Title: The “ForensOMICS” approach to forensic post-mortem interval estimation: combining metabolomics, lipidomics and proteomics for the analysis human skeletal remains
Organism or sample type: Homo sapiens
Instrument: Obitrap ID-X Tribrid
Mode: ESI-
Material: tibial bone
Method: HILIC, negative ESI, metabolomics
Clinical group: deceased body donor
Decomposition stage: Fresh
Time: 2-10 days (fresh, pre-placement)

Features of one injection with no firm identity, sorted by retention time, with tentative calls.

{"spectrum": "S1", "collision_energy": 35, "retention_time_s": 575, "pepmass": 682.5964, "masses": [80.084, 157.869, 168.002, 188.210, 267.054, 307.195, 380.351, 397.143, 636.591], "heights": [5, 6, 5, 7, 6, 6, 8, 6, 100], "assignment": ["", "", "", "", "", "", "C24H46NO2-", "", "C40H78NO4- (CH2O2 lost)"]}
ID: Tentative composition C41H80NO6-. Estimated probability 0.76.

{"spectrum": "S2", "collision_energy": 35, "retention_time_s": 576, "pepmass": 1003.7748, "charge": "1-", "masses": [114.053, 133.878, 183.212, 207.189, 255.921, 281.247, 309.015, 495.992, 608.981, 941.779], "heights": [16, 16, 20, 19, 22, 40, 21, 21, 22, 100], "assignment": ["", "", "C13H27-", "", "", "C18H33O2-", "", "", "", "C66H101O3- (CH2O3 lost)"]}
ID: Tentative composition C67H103O6-.

{"spectrum": "S3", "collision_energy": 35, "retention_time_s": 582, "pepmass": 993.7566, "charge": "1-", "masses": [111.001, 123.042, 123.845, 125.139, 146.165, 155.939, 281.247, 283.263, 307.190, 517.678, 552.403, 595.583, 788.353], "heights": [8, 10, 7, 8, 12, 10, 100, 48, 16, 14, 15, 14, 11], "assignment": ["", "", "", "", "", "", "C18H33O2-", "C18H35O2-", "C18H27O4-", "", "", "C42H75O-", ""]}
ID: Tentative composition C58H105O12-. This ion alone may not settle the call. Estimated probability 0.60.
